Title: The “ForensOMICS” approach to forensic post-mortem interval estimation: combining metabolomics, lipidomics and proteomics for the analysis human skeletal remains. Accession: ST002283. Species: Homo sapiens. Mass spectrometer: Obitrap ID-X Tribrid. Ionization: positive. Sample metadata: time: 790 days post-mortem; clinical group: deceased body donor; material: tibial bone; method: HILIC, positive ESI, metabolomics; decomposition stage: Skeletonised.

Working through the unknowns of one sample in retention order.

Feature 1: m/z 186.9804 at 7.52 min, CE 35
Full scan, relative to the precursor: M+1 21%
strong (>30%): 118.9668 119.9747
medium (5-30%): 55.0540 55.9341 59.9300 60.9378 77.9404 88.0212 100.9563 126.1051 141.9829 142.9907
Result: Reads as inorganic or metal-containing ion.

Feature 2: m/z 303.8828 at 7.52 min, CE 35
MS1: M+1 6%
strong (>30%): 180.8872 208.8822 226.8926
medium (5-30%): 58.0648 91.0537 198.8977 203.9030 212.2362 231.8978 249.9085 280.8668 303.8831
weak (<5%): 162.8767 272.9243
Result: Reads as inorganic or metal-containing ion.

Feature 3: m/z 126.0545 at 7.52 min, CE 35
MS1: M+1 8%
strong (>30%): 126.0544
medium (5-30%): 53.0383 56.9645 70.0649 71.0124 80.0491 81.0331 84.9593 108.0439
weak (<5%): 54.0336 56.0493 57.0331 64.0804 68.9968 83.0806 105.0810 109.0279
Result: Ion C6H8NO2+, likely [M+H]+ of C6H7NO2; structure open.
Structure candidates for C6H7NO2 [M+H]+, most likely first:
  7-methyl-4H-1,4-oxazepin-5-one, CC1=CC(=O)NC=CO1, p=9%
  2-methyl-4H-1,4-oxazepin-5-one, CC1=CNC(=O)C=CO1, p=6%
  Cc1occc(=O)c1N (in silico), p=4%
  2-methyl-1,4-oxazepin-6-ol, CC1=CN=CC(O)=CO1, p=3%
  Cc1c(N)occc1=O (in silico), p=3%
  not listed, p=75%
Peak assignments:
  126.0544 C6H8NO2+ (precursor)
  109.0279 C6H5O2+ (NH3 lost)
  108.0439 C6H6NO+ (H2O lost)
  81.0331 C5H5O+ (CH3NO lost)
  80.0491 C5H6N+ (CH2O2 lost)
  71.0124 C3H3O2+ (C3H5N lost)
  70.0649 C4H8N+ (C2O2 lost)
  68.9968 C3HO2+ (C3H7N lost)
  57.0331 C3H5O+ (C3H3NO lost)
  56.0493 C3H6N+ (C3H2O2 lost)
  54.0336 C3H4N+ (C3H4O2 lost)
  53.0383 C4H5+ (C2H3NO2 lost)

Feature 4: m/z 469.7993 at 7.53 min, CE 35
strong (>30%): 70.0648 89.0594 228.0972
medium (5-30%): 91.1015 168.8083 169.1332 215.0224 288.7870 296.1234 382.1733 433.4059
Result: No confident match or formula. The spectrum may be mixed.

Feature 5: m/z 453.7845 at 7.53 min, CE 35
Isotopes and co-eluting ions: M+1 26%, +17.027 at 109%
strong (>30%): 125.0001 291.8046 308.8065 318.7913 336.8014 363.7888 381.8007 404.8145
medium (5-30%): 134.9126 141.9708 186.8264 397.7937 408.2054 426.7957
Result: Reads as inorganic or metal-containing ion.

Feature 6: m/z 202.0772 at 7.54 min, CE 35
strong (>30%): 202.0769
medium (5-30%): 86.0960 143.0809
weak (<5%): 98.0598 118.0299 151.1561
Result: No annotation.

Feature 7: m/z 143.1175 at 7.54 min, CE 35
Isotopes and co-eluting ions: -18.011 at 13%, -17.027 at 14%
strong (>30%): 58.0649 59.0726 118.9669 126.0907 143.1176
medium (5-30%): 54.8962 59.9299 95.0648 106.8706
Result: Ion formula C7H15N2O+; adduct and structure open. This scan alone may not settle the call.
Peak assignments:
  143.1176 C7H15N2O+ (precursor)
  126.0907 C7H12NO+ (NH3 lost)
  58.0649 C3H8N+ (C4H7NO lost)

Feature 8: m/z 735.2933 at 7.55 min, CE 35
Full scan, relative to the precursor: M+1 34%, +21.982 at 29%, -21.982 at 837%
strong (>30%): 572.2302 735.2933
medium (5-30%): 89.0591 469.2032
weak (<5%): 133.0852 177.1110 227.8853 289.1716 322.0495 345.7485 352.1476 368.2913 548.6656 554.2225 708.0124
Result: Ion formula probably C34H44N6NaO11+.
Peak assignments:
  735.2933 C34H44N6NaO11+ (precursor)
  572.2302 C25H35N5NaO9+
  322.0495 C9H12N3O10+
  289.1716 C11H26N2NaO5+
  133.0852 C6H13O3+
  89.0591 C4H9O2+

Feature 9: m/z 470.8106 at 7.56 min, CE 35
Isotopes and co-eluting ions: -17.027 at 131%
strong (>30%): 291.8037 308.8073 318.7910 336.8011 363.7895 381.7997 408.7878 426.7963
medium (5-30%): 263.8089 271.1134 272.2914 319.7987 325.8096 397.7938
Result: Reads as inorganic or metal-containing ion.

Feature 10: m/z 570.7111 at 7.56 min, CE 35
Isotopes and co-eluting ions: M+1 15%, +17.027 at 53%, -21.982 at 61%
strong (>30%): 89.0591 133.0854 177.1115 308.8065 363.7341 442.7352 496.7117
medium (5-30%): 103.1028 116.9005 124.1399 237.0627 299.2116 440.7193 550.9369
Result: Reads as inorganic or metal-containing ion. This scan alone may not settle the call.

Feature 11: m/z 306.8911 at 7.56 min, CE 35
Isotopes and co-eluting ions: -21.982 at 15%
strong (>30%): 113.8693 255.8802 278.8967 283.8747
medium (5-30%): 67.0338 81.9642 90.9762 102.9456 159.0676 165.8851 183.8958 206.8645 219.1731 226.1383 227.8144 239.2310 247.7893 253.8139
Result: Reads as inorganic or metal-containing ion.

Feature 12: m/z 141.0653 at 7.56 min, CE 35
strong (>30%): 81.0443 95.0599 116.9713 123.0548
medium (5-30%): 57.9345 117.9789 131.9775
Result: [M+H]+ of C6H8N2O2; best candidate, uncertain: imidazole propionate, O=C(O)CCc1c[nH]cn1. Likely class: Azoles. The spectrum may be mixed.
Structure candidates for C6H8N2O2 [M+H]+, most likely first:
  imidazole propionate, O=C(O)CCc1c[nH]cn1, p=51%
  2-(1,2-dihydropyrazin-2-yl)acetic acid, O=C(O)CC1C=NC=CN1, p=5%
  not listed, p=44%
Peak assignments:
  123.0548 C6H7N2O+ (H2O lost)
  95.0599 C5H7N2+ (CH2O2 lost)
  81.0443 C4H5N2+ (C2H4O2 lost)

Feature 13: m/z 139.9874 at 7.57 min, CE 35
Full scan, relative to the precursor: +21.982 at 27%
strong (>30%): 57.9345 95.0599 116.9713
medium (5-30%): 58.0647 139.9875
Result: Reads as inorganic or metal-containing ion.

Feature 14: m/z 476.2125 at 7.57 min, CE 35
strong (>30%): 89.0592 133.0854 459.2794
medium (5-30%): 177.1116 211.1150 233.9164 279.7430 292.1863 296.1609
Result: Unknown.

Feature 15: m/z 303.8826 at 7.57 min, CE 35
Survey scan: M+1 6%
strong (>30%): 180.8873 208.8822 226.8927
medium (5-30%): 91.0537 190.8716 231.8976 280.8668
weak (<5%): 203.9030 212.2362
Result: Reads as inorganic or metal-containing ion.

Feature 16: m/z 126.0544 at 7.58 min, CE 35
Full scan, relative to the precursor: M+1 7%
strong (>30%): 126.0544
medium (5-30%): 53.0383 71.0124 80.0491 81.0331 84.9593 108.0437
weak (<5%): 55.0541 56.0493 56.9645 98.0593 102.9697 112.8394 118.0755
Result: Ion C6H8NO2+, likely [M+H]+ of C6H7NO2; structure open.
Structure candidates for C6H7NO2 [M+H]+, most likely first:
  2-methyl-4H-1,4-oxazepin-5-one, CC1=CNC(=O)C=CO1, p=5%
  5-hydroxy-2-methyl-3H-pyridin-4-one, CC1=NC=C(O)C(=O)C1, p=4%
  5-hydroxy-6-methyl-3H-pyridin-4-one, CC1=C(O)C(=O)CC=N1, p=3%
  not listed, p=88%
Peak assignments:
  126.0544 C6H8NO2+ (precursor)
  108.0437 C6H6NO+ (H2O lost)
  98.0593 C5H8NO+ (CO lost)
  81.0331 C5H5O+ (CH3NO lost)
  80.0491 C5H6N+ (CH2O2 lost)
  71.0124 C3H3O2+ (C3H5N lost)
  56.0493 C3H6N+ (C3H2O2 lost)
  55.0541 C4H7+ (C2HNO2 lost)
  53.0383 C4H5+ (C2H3NO2 lost)
